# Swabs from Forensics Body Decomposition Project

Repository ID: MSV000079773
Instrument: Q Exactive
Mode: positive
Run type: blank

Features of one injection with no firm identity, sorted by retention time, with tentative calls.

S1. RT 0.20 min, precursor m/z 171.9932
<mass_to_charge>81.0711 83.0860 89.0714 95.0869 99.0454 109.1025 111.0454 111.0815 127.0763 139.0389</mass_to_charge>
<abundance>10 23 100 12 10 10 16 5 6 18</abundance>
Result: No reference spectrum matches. No confident formula.

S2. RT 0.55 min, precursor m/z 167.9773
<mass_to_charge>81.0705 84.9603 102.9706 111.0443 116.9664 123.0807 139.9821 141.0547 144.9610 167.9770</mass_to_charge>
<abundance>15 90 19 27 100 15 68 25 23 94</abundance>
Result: Likely inorganic or metal-containing ion. (p = 0.80)

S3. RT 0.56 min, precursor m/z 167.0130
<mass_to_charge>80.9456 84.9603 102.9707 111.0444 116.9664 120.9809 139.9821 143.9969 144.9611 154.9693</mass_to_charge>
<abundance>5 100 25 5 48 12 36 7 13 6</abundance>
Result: Likely inorganic or metal-containing ion. (p = 0.80)

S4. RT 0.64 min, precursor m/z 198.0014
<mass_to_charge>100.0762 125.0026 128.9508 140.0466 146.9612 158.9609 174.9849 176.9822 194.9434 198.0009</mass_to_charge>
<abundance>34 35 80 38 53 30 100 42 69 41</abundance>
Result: Probably not a sample metabolite as such: calcium adduct ion, CaC7H10O2S+. (p = 0.71)

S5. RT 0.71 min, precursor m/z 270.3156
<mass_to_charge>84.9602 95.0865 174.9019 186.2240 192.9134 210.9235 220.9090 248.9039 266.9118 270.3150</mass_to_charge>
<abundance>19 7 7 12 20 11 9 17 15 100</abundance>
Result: Ion formula C18H40N+; adduct and structure open. A better scan would help confirm this.

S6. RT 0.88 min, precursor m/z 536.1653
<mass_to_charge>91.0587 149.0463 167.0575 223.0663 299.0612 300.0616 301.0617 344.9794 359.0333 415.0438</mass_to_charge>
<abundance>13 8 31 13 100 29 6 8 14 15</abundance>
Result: Likely siloxane background ion. (p = 0.95)

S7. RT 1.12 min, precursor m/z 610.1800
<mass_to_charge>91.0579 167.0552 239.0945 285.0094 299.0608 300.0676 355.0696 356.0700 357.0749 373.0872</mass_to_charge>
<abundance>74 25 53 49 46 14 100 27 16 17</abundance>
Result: Likely siloxane background ion. (p = 0.95)

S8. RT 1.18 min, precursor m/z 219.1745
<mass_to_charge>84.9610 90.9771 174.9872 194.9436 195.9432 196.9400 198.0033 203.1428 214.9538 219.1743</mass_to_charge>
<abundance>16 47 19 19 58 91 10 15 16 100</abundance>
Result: Tentative composition C15H23O+. This spectrum alone may not be enough to confirm it. Some main peaks are unassigned, so the spectrum may be mixed.

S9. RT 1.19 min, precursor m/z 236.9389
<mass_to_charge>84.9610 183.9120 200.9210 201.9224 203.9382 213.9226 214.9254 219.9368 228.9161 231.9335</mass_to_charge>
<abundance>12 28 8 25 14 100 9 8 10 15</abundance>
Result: Likely inorganic or metal-containing ion. (p = 0.80)

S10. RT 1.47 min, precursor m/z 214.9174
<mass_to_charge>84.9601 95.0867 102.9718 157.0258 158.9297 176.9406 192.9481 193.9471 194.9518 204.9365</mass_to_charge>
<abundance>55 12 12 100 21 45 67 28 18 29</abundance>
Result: Likely inorganic or metal-containing ion. (p = 0.80)

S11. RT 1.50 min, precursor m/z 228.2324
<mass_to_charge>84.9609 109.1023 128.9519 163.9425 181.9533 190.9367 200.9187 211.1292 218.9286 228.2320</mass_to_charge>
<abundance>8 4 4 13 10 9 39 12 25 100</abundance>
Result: Likely inorganic or metal-containing ion. A better scan would help confirm this. (p = 0.78)

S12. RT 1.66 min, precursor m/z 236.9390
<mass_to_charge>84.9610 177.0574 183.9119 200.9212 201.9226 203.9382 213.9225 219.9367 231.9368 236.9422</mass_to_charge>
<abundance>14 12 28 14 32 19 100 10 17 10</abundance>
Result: Likely inorganic or metal-containing ion. (p = 0.80)

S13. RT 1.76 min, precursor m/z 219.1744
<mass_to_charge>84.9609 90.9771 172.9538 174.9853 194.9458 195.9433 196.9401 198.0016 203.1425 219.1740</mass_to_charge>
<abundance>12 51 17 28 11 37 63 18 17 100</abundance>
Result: Tentative composition C15H23O+. This spectrum alone may not be enough to confirm it. Some main peaks are unassigned, so the spectrum may be mixed.

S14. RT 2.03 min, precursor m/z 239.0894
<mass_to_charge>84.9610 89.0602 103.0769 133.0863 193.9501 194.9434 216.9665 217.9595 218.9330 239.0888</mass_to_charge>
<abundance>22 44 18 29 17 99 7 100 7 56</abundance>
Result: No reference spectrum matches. No confident formula. Fragments with one fitting formula: 133.0863 C6H13O3+, 89.0602 C4H9O2+. Often a marker: 133.0863 (polyethylene glycol unit), 89.0602 (polyethylene glycol unit); isomers are possible.

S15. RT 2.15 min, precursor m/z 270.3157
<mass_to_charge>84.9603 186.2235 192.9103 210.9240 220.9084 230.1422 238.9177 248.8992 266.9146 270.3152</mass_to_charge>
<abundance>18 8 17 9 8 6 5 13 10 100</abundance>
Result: Tentative composition C18H40N+. A better scan would help confirm this.

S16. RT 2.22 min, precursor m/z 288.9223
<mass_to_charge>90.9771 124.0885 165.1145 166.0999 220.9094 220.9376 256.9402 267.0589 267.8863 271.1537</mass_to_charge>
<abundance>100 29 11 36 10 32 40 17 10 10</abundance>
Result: Likely inorganic or metal-containing ion. (p = 0.80)

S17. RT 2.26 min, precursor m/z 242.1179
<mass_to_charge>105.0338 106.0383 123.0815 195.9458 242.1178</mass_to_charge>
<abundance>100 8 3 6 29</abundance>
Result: Tentative composition C15H16NO2+. This spectrum alone may not be enough to confirm it. (p = 0.62).
Peak assignments: 105.0338 C7H5O+ (C8H11NO lost) | 242.1178 precursor

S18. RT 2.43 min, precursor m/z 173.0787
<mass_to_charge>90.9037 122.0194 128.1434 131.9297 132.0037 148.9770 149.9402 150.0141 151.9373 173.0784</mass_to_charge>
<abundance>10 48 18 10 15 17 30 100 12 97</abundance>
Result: Tentative composition C6H14NaO4+. This spectrum alone may not be enough to confirm it. Some main peaks are unassigned, so the spectrum may be mixed.

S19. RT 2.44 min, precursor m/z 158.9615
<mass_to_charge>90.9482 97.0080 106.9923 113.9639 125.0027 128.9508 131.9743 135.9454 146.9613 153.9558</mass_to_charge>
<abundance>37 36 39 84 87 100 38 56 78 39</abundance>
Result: Likely inorganic or metal-containing ion. (p = 0.80)

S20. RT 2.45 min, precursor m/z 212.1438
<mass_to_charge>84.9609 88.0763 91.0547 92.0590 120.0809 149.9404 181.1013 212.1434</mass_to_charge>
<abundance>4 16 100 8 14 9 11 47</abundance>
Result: Likely dibemethine, CN(Cc1ccccc1)Cc1ccccc1 (C15H17N, [M+H]+). Likely class: Benzene and substituted derivatives. (p = 0.77).
Peak assignments: 91.0547 C7H7+ benzyl/tropylium | 120.0809 C8H10N+ from *N(C)Cc1ccccc1 | 181.1013 C14H13+ (CH5N lost) | 212.1434 precursor
Structure candidates for C15H17N [M+H]+, most likely first: dibemethine, CN(Cc1ccccc1)Cc1ccccc1, p=0.77 | something else, p=0.23

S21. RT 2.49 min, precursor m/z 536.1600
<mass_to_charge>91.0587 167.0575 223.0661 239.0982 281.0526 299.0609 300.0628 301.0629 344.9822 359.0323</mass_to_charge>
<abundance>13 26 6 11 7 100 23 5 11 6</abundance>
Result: Likely siloxane background ion. (p = 0.95)

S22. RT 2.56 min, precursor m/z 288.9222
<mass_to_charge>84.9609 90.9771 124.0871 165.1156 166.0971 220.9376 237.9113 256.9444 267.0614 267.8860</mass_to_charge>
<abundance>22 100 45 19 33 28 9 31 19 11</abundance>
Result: Likely inorganic or metal-containing ion. (p = 0.80)

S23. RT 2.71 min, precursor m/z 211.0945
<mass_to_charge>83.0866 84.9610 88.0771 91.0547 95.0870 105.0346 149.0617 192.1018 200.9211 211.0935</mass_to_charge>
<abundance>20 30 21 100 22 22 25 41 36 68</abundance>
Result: Tentative composition C9H16NaO4+. Another ion of the same compound would help confirm this.

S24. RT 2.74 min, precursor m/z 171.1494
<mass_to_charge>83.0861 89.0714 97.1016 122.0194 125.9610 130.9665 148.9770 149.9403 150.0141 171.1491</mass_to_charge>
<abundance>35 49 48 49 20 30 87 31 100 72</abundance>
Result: Tentative composition C9H19N2O+. This spectrum alone may not be enough to confirm it. Some main peaks are unassigned, so the spectrum may be mixed.

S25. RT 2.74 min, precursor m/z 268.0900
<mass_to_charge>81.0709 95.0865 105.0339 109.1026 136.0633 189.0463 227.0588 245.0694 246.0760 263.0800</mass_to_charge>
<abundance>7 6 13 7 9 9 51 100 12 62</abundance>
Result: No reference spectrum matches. No confident formula.

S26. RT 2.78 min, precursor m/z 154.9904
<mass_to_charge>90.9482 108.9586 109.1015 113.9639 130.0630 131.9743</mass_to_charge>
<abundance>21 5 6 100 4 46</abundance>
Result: Probably not a sample metabolite as such: iron adduct ion, FeC4H7N2O+. (p = 0.92)

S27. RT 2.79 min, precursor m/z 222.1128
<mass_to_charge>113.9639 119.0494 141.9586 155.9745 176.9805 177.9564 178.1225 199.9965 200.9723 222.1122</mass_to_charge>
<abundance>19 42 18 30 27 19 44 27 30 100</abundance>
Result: Ion formula C12H16NO3+; adduct and structure open.

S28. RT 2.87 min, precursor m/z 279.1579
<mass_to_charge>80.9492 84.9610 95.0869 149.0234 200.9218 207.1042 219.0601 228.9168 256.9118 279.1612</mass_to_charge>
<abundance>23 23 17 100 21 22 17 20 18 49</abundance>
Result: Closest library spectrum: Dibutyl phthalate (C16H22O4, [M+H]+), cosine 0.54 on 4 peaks; too weak to name it. No confident formula.

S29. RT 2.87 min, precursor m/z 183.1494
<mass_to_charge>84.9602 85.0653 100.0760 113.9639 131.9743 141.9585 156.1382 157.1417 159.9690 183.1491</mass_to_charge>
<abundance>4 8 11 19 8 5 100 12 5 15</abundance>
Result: Ion C10H19N2O+, likely [M+H]+ of C10H18N2O; structure open. A better scan would help confirm this. (p = 0.92).
Peak assignments: 85.0653 C5H9O+ (C5H10N2 lost) | 100.0760 C5H10NO+ (C5H9N lost) | 156.1382 C9H18NO+ (HCN lost) | 183.1491 precursor

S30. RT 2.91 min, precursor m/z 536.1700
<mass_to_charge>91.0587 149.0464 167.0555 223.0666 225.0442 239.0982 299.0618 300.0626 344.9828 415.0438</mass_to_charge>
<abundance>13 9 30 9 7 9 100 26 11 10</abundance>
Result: Likely siloxane background ion. (p = 0.95)

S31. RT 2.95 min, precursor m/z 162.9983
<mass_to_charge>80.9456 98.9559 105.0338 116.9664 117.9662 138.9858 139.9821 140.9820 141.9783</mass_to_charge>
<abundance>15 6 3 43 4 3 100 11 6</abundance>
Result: Likely inorganic or metal-containing ion. (p = 0.80)

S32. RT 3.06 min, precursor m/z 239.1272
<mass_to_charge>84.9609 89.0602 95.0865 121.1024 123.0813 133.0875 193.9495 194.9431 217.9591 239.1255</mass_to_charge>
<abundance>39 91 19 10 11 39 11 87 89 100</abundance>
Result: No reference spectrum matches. No confident formula. Fragments with one fitting formula: 123.0813 C8H11O+, 95.0865 C7H11+, 89.0602 C4H9O2+. Often a marker: 89.0602 (polyethylene glycol unit); isomers are possible.

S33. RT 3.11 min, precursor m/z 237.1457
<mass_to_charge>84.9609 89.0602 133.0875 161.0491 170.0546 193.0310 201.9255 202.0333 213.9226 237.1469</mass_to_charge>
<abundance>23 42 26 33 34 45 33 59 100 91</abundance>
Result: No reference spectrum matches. No confident formula. Fragments with one fitting formula: 89.0602 C4H9O2+. Often a marker: 89.0602 (polyethylene glycol unit); isomers are possible.

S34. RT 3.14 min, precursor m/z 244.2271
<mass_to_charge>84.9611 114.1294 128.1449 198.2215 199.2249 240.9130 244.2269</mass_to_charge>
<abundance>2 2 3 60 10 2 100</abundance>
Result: Ion C14H30NO2+, likely [M+H]+ of C14H29NO2; structure open. Likely class: Carboxylic acids and derivatives. A better scan would help confirm this. (p = 0.78).
Peak assignments: 198.2215 C13H28N+ (CH2O2 lost) | 244.2269 precursor
Structure candidates for C14H29NO2 [M+H]+, most likely first: CCCCCCCCNC(C(=O)O)C(C)CC, p=0.18 | 2-Amino-tetradecanoic acid, CCCCCCCCCCCCC(N)C(=O)O, p=0.03 | something else, p=0.79
